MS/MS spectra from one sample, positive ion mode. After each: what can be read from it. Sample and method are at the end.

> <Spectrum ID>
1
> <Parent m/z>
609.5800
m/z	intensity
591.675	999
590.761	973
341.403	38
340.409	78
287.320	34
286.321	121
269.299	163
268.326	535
Reads as inorganic or metal-containing ion. A better scan would help confirm this. Retention time: 65.5 min.

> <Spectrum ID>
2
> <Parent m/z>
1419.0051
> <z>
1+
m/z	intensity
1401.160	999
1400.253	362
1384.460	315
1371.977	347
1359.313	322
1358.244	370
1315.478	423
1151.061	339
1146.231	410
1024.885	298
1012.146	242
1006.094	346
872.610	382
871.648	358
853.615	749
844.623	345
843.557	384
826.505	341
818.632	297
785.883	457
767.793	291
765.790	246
Best ion formula, uncertain: C77H146NO17P2+. Much of the strong signal is not assigned to this ion. Retention time: 65.5 min.

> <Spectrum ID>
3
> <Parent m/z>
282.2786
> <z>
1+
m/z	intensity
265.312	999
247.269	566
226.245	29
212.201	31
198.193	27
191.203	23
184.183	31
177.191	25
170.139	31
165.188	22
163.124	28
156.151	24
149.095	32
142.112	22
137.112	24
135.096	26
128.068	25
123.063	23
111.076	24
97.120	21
Best ion formula, uncertain: C18H36NO+. Much of the strong signal is not assigned to this ion. Retention time: 65.5 min.

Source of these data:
Source: Homo sapiens
MS platform: LTQ Orbitrap Velos
Material: Calu-3 2B4 cells
Method: lipidomics, positive mode
Treatment: MERS-CoV expressing RFP infection
Time: 3 hours
Study: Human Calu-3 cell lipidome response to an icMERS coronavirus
